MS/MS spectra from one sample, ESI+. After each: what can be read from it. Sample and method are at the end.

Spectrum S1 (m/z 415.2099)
(91.0561 6)
(105.0709 6) = C8H9+
(107.0861 11) = C8H11+
(119.0863 100) = C9H11+
(120.0896 6)
(133.0657 7) = C9H9O+
(135.0814 22) = C9H11O+
(145.0631 7)
(161.1296 8)
(413.2662 9)
Call: Ion formula probably C24H31O6+. (p = 0.65). Observed at 531 s.
Candidates, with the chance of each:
  0.15 Dimethyldibenzylidene sorbitol, Cc1ccc(C2OC3COC(c4ccc(C)c(C)c4)OC3C(C(O)CO)O2)cc1C as [M+H]+
  0.14 COCC(Cc1ccc(OC)c(OC)c1)C(COC)Cc1cc(OC)c2c(c1)OCO2 as [M+H-H2O]+
  0.71 other

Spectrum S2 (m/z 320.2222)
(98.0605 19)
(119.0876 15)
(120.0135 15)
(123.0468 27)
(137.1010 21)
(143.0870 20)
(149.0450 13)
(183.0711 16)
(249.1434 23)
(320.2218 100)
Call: Ion formula probably C19H30NO3+. Much of the strong signal is not assigned to this ion. Observed at 440 s.

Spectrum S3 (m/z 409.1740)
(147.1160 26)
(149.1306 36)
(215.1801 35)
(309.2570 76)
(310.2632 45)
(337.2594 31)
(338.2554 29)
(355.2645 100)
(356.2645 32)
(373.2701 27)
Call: Ion formula probably C21H26N2NaO5+. Another ion of the same compound would help confirm this. Much of the strong signal is not assigned to this ion. Observed at 477 s.

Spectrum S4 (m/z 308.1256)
(107.0884 7)
(109.1022 11) = C8H13+
(121.1046 6)
(122.0348 12)
(123.0417 8) = C5H8NaO2+
(135.1153 8)
(137.0589 100) = C8H9O2+
(138.0652 14)
(139.0620 8)
(308.1241 14) = precursor
Call: C17H19NNaO3+; most likely C17H19NO3 as [M+Na]+. No structure assigned. (p = 0.80). Observed at 464 s.
Candidates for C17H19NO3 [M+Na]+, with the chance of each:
  0.09 N-[(4-hydroxy-3-methoxyphenyl)methyl]-3-phenylpropanamide, COc1cc(CNC(=O)CCc2ccccc2)ccc1O
  0.05 N-[2-(3,4-dihydroxyphenyl)ethyl]-3-phenylpropanamide, O=C(CCc1ccccc1)NCCc1ccc(O)c(O)c1
  0.86 other

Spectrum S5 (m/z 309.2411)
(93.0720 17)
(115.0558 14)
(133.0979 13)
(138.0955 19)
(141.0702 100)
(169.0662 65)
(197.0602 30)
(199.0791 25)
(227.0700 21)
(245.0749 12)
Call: The ion is C19H33O3+. A better scan would help confirm this. Much of the strong signal is not assigned to this ion. Observed at 534 s.

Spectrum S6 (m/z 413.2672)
(119.0849 15) = C9H11+
(135.0807 3) = C9H11O+
(135.1170 2) = C10H15+
(149.1302 2)
(178.1641 2)
(355.2605 2) = C22H36NaO2+
(357.2773 3)
(410.1747 2)
(411.2528 2)
(413.2667 100) = precursor
Call: C24H38NaO4+; most likely C24H38O4 as [M+Na]+. No structure assigned. A better scan would help confirm this. (p = 0.70). Observed at 474 s.
Candidates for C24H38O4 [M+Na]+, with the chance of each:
  0.20 Apocholic acid, CC(CCC(=O)O)C1CCC2=C3CCC4CC(O)CCC4(C)C3CC(O)C21C
  0.07 3alpha,12beta-Dihydroxy-5beta-chol-6-en-24-oic Acid, CC(CCC(=O)O)C1CCC2C3C=CC4CC(O)CCC4(C)C3CC(O)C12C
  0.04 3beta,19-Dihydroxychol-5-en-24-oic Acid, CC(CCC(=O)O)C1CCC2C3CC=C4CC(O)CCC4(CO)C3CCC12C
  0.69 other

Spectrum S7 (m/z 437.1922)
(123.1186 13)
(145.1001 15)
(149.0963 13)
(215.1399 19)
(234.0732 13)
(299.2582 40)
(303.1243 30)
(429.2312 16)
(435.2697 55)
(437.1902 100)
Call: Ion formula probably C24H30NaO6+. Much of the strong signal is not assigned to this ion. Observed at 515 s.

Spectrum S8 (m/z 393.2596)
(119.0844 30)
(145.1011 41) = C11H13+
(147.1159 31) = C11H15+
(161.1311 31)
(187.1495 28) = C14H19+
(201.1621 29)
(215.1786 100)
(309.2551 53)
(327.2670 95)
(355.2610 47)
Call: Ion formula probably C21H38NaO5+. (p = 0.50). Observed at 444 s.

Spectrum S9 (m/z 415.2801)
(109.1022 34) = C8H13+
(119.0859 100) = C9H11+
(135.1154 23)
(147.1182 36)
(149.1323 19) = C11H17+
(159.1176 21) = C12H15+
(201.1627 19)
(216.1812 19)
(357.2775 64)
(415.2796 43) = precursor
Call: [M+Na]+ of C24H40O4; a weak lead is ChenoDeoxyCholic acid, CC(CCC(=O)O)C1CCC2C3C(O)CC4CC(O)CCC4(C)C3CCC12C or something close to it. Class: Steroids and steroid derivatives. (p = 0.56). Observed at 465 s.
Candidates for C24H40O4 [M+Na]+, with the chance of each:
  0.07 Deoxycholic acid, CC(CCC(=O)O)C1CCC2C3CCC4CC(O)CCC4(C)C3CC(O)C12C
  0.04 ChenoDeoxyCholic acid, CC(CCC(=O)O)C1CCC2C3C(O)CC4CC(O)CCC4(C)C3CCC12C
  0.04 CC(CCC(=O)O)C1CCC2C1C(C)CC1C2C(O)CC2CC(O)CCC21C
  0.85 other

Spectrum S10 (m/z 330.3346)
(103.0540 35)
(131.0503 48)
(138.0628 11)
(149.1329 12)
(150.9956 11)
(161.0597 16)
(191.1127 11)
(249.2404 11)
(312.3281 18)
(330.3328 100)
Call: By mass alone: 103.0540 C8H7+. Observed at 537 s.

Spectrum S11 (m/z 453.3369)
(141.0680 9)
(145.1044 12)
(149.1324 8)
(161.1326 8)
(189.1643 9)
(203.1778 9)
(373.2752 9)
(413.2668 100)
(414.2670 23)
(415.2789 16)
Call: Ion formula probably C30H45O3+. Much of the strong signal is not assigned to this ion. Observed at 470 s.

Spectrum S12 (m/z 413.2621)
(105.0739 6)
(107.0860 9) = C8H11+
(109.1023 5) = C8H13+
(119.0860 100) = C9H11+
(120.0881 9)
(133.0623 14) = C7H10NaO+
(135.0813 17) = C9H11O+
(149.1329 6) = C11H17+
(229.1930 4)
(411.2495 8)
Call: Ion formula probably C24H38NaO4+. A better scan would help confirm this. (p = 0.54). Observed at 500 s.
Candidates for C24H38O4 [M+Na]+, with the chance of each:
  0.14 12-Ketolithocholic acid, CC(CCC(=O)O)C1CCC2C3CCC4CC(O)CCC4(C)C3CC(=O)C12C
  0.14 3a,7k-chenodeoxy-cholic-acid, CC(CCC(=O)O)C1CCC2C3C(=O)CC4CC(O)CCC4(C)C3CCC12C
  0.04 CC(CCC(=O)O)C1CCC2C3CC(=O)C4CC(O)CCC4(C)C3CCC12C
  0.68 other

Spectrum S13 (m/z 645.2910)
(147.1184 27)
(312.1589 25)
(320.2566 21)
(334.1430 100)
(335.1447 37)
(335.2174 47)
(337.2312 69)
(338.2379 27) = C22H30N2O+•
(447.1802 29)
(593.3438 21)
Call: Ion formula probably C38H42N2NaO6+. Another ion of the same compound would help confirm this. (p = 0.52). Observed at 517 s.

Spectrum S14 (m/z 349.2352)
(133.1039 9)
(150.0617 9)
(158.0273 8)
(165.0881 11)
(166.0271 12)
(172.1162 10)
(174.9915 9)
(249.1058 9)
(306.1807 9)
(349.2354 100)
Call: Ion formula probably C21H33O4+. A better scan would help confirm this. Observed at 550 s.

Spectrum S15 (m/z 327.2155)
(109.0660 10) = C7H9O+
(133.1003 9) = C10H13+
(137.0603 100) = C8H9O2+
(138.0656 10)
(151.0772 12)
(165.0899 9) = C10H13O2+
(203.1771 15)
(231.1763 10)
(249.1863 8) = C16H25O2+
(277.1832 12)
Call: Ion formula probably C18H31O5+. (p = 0.60). Observed at 514 s.

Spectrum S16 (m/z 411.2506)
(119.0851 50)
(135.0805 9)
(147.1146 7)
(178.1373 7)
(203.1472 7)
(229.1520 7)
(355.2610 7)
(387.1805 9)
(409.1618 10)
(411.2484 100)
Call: The ion is C24H36NaO4+. Another ion of the same compound would help confirm this. Observed at 482 s.

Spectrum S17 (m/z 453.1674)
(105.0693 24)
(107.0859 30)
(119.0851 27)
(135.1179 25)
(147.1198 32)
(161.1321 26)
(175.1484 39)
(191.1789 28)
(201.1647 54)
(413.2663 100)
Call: By mass alone: 161.1321 C12H17+, 135.1179 C10H15+, 119.0851 C9H11+, 107.0859 C8H11+. Observed at 492 s.

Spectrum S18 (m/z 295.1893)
(109.0653 10) = C7H9O+
(111.0474 11)
(121.1001 10) = C9H13+
(137.0607 100) = C8H9O2+
(157.0997 9)
(163.1096 10)
(163.1444 10)
(175.1096 10)
(231.1712 12)
(293.2042 11)
Call: Ion formula probably C17H27O4+. (p = 0.70). Observed at 514 s.
Candidates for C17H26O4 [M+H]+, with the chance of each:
  0.14 10-(4-hydroxy-3-methoxyphenyl)decanoic acid, COc1cc(CCCCCCCCCC(=O)O)ccc1O
  0.86 other

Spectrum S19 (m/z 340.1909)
(103.0559 41)
(105.0718 17)
(112.0784 56)
(121.0986 26)
(131.0491 100) = C9H7O+
(138.0911 38) = C8H12NO+
(161.0612 57)
(164.1071 33) = C10H14NO+
(179.1308 73) = C11H17NO+•
(340.1902 28) = precursor
Call: The ion is C21H26NO3+. A better scan would help confirm this. (p = 0.97). Observed at 558 s.

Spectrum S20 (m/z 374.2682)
(107.0515 23)
(123.0453 100) = C7H7O2+
(124.0526 15) = C7H8O2+•
(131.0499 16) = C9H7O+
(139.0766 15) = C8H11O2+
(149.0594 26) = C9H9O2+
(163.0774 42)
(185.0939 15)
(301.1778 21) = C19H25O3+
(374.2708 76) = precursor
Call: Ion formula probably C23H36NO3+. (p = 0.84). Observed at 557 s.

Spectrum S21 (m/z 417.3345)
(107.0850 19) = C8H11+
(119.0862 100) = C9H11+
(120.0886 17)
(135.0808 26) = C9H11O+
(135.1172 13) = C10H15+
(151.0736 10)
(161.1309 9)
(175.1079 11)
(399.3276 17) = C27H43O2+
(415.2809 26)
Call: Ion formula probably C27H45O3+. (p = 0.88). Observed at 526 s.
Candidates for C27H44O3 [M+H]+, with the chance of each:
  0.34 Calcitriol, C=C1C(=CC=C2CCCC3(C)C2CCC3C(C)CCCC(C)(C)O)CC(O)CC1O
  0.27 Secalciferol, C=C1CCC(O)CC1=CC=C1CCCC2(C)C1CCC2C(C)CCC(O)C(C)(C)O
  0.10 Tacalcitol, C=C1C(=CC=C2CCCC3(C)C2CCC3C(C)CCC(O)C(C)C)CC(O)CC1O
  0.29 other

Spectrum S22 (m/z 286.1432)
(115.0550 26) = C9H7+
(135.0449 46) = C8H7O2+
(138.0915 13) = C8H12NO+
(143.0479 32)
(159.0428 7)
(171.0428 28)
(173.0614 9)
(201.0544 100) = C12H9O3+
(202.0577 13)
(286.1407 16) = precursor
Call: Tentatively Piperine, O=C(C=CC=Cc1ccc2c(c1)OCO2)N1CCCCC1 (C17H19NO3, [M+H]+). A better scan would help confirm this. (p = 0.52). Observed at 452 s.
Candidates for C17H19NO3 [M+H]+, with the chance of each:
  0.52 Piperine, O=C(C=CC=Cc1ccc2c(c1)OCO2)N1CCCCC1
  0.48 other

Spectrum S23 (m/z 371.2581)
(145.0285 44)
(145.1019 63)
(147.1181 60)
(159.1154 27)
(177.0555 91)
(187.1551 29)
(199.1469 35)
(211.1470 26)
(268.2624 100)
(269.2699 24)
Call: Ion formula probably C24H35O3+. Observed at 481 s.

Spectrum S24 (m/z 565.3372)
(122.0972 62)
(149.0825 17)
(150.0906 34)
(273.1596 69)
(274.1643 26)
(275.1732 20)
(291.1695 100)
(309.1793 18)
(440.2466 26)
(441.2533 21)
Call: By mass alone: 122.0972 C8H12N+. Observed at 443 s.

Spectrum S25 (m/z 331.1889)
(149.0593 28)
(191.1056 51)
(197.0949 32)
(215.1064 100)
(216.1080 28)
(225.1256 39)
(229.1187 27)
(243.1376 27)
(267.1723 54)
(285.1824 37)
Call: The ion is C20H27O4+. A better scan would help confirm this. Observed at 518 s.

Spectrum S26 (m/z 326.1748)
(98.0603 17) = C5H8NO+
(131.0504 30)
(137.0605 100) = C8H9O2+
(138.0636 12)
(161.0588 13) = C10H9O2+
(161.0949 19)
(165.1177 17)
(203.1801 14)
(213.1628 14) = C16H21+
(249.1850 13)
Call: C20H24NO3+; most likely C20H23NO3 as [M+H]+. No structure assigned. (p = 0.76). Observed at 518 s.

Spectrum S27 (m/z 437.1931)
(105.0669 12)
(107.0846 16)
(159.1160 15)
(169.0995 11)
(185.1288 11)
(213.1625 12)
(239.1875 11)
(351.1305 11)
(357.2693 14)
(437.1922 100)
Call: Ion formula probably C24H30NaO6+. A better scan would help confirm this. Observed at 462 s.

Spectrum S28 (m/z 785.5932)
(195.1355 19)
(309.2580 44) = C23H33+
(351.2891 23) = C22H39O3+
(355.2657 36) = C24H35O2+
(356.2658 22)
(357.2797 100) = C24H37O2+
(358.2815 59)
(373.2737 45) = C24H37O3+
(374.2764 51)
(391.2798 27)
Call: Ion formula probably C48H81O8+. (p = 0.89). Observed at 469 s.

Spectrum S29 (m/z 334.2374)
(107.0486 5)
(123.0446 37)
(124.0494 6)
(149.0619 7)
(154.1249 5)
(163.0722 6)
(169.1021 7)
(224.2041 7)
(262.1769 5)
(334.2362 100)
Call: The ion is C20H32NO3+. Observed at 478 s.

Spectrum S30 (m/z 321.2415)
(107.0868 20)
(119.0863 20) = C9H11+
(131.0490 34) = C9H7O+
(135.1177 37) = C10H15+
(137.0591 100) = C8H9O2+
(145.0983 24)
(161.1342 28)
(163.1469 27)
(187.1463 30)
(229.1961 23) = C17H25+
Call: The ion is C20H33O3+. A better scan would help confirm this. (p = 0.97). Observed at 560 s.
Candidates, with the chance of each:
  0.05 CC(CCC1(C)C(C)CCC2(CO)C(CO)=CCCC21)CC(=O)O as [M+H-H2O]+
  0.04 CC1=CC(=O)CC2C1(C)CCC(C)C2(C)CCC(C)CC(=O)O as [M+H]+
  0.91 other

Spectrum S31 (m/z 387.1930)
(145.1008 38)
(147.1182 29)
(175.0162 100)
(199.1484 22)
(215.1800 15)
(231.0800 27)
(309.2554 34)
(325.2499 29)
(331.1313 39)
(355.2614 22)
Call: Ion formula probably C21H27N2O5+. A better scan would help confirm this. Observed at 476 s.

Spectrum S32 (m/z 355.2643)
(133.1023 47) = C10H13+
(135.1169 65) = C10H15+
(145.1026 100)
(147.1175 64) = C11H15+
(149.1341 34)
(161.1348 54)
(215.1782 46) = C16H23+
(247.1691 38) = C16H23O2+
(261.1842 50) = C17H25O2+
(309.2566 58) = C23H33+
Call: Ion formula probably C24H35O2+. Possibly formed in the source. (p = 0.80). Observed at 473 s.

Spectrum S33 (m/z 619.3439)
(148.0725 10)
(180.1031 10) = C10H14NO2+
(202.0835 46)
(315.1667 100)
(316.1686 16)
(327.1655 28)
(328.1720 8)
(455.9871 7)
(540.0050 15)
(619.3498 19) = precursor
Call: Tentatively Stercobilinogen, CCC1C(=O)NC(Cc2[nH]c(Cc3[nH]c(CC4NC(=O)C(C)C4CC)c(C)c3CCC(=O)O)c(CCC(=O)O)c2C)C1C (C33H48N4O6, [M+Na]+). (p = 0.69). Observed at 449 s.
Candidates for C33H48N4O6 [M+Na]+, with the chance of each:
  0.69 Stercobilinogen, CCC1C(=O)NC(Cc2[nH]c(Cc3[nH]c(CC4NC(=O)C(C)C4CC)c(C)c3CCC(=O)O)c(CCC(=O)O)c2C)C1C
  0.31 other

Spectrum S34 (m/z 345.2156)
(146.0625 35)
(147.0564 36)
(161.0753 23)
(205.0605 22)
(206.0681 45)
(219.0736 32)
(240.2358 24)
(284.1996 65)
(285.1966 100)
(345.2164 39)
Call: Ion formula probably C20H29N2O3+. A better scan would help confirm this. Much of the strong signal is not assigned to this ion. Observed at 435 s.

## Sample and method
Source: Homo sapiens
Instrument: maXis
Study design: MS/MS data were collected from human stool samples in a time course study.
Method: maXis instrument, MS/MS
Material: stool
Project: Human Stool Study from Human Stool
Keywords: Human, Time Course, Stool
Accession: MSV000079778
